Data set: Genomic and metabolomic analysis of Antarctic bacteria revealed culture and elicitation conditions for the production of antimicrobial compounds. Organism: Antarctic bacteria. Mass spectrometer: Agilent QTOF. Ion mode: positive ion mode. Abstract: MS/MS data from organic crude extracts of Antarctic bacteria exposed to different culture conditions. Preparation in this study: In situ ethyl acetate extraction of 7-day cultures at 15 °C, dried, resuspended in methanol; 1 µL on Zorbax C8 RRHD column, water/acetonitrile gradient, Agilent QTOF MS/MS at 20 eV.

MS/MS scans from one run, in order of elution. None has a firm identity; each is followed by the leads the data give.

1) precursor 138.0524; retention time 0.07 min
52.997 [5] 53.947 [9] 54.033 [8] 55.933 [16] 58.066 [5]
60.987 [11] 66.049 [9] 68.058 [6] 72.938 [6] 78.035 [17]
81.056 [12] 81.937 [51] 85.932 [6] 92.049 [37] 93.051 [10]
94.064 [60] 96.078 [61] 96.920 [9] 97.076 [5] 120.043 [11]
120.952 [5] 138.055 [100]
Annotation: Ion formula C7H8NO2+; adduct and structure open.

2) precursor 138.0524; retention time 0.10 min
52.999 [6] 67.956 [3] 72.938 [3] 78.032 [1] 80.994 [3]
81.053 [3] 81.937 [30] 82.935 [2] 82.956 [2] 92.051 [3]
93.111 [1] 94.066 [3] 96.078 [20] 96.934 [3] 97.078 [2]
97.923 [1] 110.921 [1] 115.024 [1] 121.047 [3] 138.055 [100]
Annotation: Ion formula probably C7H8NO2+.

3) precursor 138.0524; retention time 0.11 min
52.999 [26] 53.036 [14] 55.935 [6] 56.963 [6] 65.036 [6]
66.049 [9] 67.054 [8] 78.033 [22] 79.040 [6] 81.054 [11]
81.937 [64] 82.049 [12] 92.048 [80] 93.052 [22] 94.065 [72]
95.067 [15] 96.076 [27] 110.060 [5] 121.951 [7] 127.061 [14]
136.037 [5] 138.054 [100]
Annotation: Mass differences fit C2H4O2 to 78.033.

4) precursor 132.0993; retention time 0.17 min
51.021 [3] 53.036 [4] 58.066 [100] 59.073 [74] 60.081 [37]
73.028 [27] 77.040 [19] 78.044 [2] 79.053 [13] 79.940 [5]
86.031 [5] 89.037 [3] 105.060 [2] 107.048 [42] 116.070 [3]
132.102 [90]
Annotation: Low-mass fragments fit 73.028 C3H5O2+, 60.081 C3H10N+.

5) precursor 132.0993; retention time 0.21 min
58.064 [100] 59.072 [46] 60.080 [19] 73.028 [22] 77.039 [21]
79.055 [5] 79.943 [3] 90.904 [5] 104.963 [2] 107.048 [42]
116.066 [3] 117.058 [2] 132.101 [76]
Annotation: Low-mass fragments fit 73.028 C3H5O2+, 60.080 C3H10N+, 58.064 C3H8N+.

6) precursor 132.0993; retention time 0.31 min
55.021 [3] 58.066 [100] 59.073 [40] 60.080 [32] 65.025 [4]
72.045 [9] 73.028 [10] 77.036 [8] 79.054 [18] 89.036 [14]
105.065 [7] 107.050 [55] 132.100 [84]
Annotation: Low-mass fragments fit 72.045 C3H6NO+, 60.080 C3H10N+, 58.066 C3H8N+.

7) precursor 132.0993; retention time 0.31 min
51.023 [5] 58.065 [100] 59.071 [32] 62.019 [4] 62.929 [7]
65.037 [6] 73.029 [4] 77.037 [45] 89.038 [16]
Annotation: Low-mass fragments fit 58.065 C3H8N+.

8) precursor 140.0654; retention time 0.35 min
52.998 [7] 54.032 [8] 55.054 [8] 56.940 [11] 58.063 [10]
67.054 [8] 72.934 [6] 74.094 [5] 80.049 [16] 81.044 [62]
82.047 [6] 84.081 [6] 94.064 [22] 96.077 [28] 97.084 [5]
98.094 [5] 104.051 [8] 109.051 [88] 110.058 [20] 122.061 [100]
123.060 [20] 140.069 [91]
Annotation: Low-mass fragments fit 67.054 C5H7+.

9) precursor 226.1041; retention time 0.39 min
53.027 [3] 69.017 [19] 71.030 [2] 82.055 [6] 84.060 [2]
85.011 [2] 96.027 [3] 96.056 [1] 98.043 [3] 99.029 [3]
109.917 [4] 110.044 [100][C2H8NO4+ loss of C9H8] 111.048 [9] 134.052 [2] 136.057 [1]
149.063 [3] 167.033 [2] 194.059 [4] 199.072 [2]
Annotation: C11H16NO4+; most likely C11H15NO4 as [M+H]+. No structure assigned. A better scan would help confirm this.

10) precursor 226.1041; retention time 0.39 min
53.025 [14] 55.920 [3] 57.018 [16] 65.026 [3] 67.029 [12]
68.034 [7] 69.021 [16] 70.020 [5] 80.033 [4][CH6NO3+ loss of C10H10O] 82.050 [8]
92.031 [4] 94.011 [3] 94.049 [8][C2H8NO3+ loss of C9H8O] 109.031 [5] 110.043 [100][C2H8NO4+ loss of C9H8]
110.074 [7] 111.042 [5][C6H7O2+ loss of C5H9NO2] 112.043 [6] 113.041 [5] 136.054 [3]
138.037 [6] 149.057 [4]
Annotation: C11H16NO4+; most likely C11H15NO4 as [M+H]+. No structure assigned. A better scan would help confirm this.

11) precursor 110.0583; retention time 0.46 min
53.037 [4][C4H5+ loss of C2H3NO] 55.016 [1][C3H3O+ loss of C3H5N] 55.028 [4] 55.053 [9][C4H7+ loss of C2HNO] 56.047 [1]
56.053 [1] 65.038 [11][C5H5+ loss of CH3NO] 66.032 [4] 67.042 [19] 68.011 [1]
68.049 [4][C4H6N+ loss of C2H2O] 69.031 [1] 70.062 [2] 80.050 [3][C5H6N+ loss of CH2O] 81.054 [2]
82.064 [12][C5H8N+ loss of CO] 83.064 [1] 92.049 [5][C6H6N+ loss of H2O] 93.042 [1] 94.026 [3]
95.035 [3] 110.060 [100][C6H8NO+ (precursor)]
Annotation: C6H8NO+; most likely C6H7NO as [M+H]+. No structure assigned.

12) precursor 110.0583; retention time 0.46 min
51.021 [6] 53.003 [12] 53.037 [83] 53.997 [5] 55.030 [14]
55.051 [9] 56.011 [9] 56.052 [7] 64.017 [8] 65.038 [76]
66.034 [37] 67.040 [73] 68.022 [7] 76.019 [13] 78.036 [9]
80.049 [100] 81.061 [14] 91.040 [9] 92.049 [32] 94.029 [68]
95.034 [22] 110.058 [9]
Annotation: Mass differences fit H2O to 92.049, CH3NO to 65.038. Low-mass fragments fit 80.049 C5H6N+, 66.034 C4H4N+, 55.030 C2H3N2+.

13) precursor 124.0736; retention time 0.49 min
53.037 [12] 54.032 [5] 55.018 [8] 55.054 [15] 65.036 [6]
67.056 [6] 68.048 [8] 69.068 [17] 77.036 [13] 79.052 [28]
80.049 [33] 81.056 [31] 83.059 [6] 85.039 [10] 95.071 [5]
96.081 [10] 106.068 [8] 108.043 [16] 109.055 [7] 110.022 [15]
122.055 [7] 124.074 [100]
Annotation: Mass differences fit CH3NO to 79.052. Low-mass fragments fit 96.081 C6H10N+, 69.068 C5H9+, 55.054 C4H7+, 55.018 C3H3O+.

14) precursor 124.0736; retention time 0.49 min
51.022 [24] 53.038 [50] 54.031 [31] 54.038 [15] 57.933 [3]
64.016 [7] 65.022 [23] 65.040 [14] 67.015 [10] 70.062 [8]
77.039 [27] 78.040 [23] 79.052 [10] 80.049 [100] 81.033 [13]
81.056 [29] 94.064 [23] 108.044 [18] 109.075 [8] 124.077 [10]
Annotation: Mass differences fit CH2O to 94.064, CH3NO to 79.052.

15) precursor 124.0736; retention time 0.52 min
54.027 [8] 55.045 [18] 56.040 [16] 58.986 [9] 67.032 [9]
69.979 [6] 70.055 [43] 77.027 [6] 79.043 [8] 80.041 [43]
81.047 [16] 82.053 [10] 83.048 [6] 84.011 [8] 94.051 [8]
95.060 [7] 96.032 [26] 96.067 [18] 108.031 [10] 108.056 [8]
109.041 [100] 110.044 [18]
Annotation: Low-mass fragments fit 95.060 C5H7N2+.

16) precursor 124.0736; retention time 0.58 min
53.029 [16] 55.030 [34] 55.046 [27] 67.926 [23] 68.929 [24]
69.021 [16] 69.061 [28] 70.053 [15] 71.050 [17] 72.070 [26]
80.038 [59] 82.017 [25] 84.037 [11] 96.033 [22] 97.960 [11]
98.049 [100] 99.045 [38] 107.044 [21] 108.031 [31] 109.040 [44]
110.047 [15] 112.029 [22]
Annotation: Low-mass fragments fit 71.050 C4H7O+, 55.030 C2H3N2+.

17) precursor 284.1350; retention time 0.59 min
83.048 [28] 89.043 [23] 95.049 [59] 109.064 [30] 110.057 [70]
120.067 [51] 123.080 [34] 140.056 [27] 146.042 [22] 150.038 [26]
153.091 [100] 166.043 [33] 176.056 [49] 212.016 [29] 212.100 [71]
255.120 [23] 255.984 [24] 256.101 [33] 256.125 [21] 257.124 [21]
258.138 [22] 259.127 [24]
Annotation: Mass differences fit HCN to 257.124.

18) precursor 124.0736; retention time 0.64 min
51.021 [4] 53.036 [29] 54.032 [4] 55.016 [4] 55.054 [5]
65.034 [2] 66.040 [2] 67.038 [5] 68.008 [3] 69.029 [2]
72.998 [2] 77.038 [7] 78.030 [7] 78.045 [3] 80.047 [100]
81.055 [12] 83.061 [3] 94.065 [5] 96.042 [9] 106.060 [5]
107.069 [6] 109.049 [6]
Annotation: Low-mass fragments fit 107.069 C4H11O3+.

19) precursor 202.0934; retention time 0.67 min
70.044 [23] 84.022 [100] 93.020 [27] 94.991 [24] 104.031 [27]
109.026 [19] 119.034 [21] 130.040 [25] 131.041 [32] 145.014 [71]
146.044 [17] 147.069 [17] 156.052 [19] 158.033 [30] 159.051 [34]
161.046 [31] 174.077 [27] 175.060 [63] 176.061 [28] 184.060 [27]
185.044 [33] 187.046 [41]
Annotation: Mass differences fit C2H6O to 156.052.

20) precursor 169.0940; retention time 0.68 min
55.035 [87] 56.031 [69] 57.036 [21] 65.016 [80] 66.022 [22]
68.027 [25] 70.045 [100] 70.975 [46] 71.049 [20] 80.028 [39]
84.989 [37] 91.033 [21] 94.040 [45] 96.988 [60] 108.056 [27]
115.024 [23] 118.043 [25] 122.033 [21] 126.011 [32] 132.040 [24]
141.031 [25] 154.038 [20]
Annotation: Unassigned.

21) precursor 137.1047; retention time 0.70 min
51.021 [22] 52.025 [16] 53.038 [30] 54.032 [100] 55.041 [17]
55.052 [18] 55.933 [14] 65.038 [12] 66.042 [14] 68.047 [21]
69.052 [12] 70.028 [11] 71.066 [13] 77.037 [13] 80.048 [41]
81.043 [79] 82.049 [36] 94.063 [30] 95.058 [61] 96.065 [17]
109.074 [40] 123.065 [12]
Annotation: Mass differences fit C2H4 to 109.074, C3H6 to 95.058, C4H8 to 81.043.

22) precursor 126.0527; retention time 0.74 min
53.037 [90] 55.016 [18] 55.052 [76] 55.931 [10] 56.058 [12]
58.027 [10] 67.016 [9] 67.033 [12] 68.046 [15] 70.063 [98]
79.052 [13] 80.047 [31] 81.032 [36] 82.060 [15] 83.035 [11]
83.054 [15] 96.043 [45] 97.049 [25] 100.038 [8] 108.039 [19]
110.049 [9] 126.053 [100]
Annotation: Mass differences fit CH2O to 96.043, CH3NO to 81.032, CH2O2 to 80.047. Low-mass fragments fit 97.049 C3H5N4+, 70.063 C4H8N+, 58.027 C2H4NO+, 55.016 C3H3O+. Commonly read as 70.063 (proline immonium), though other structures fit.
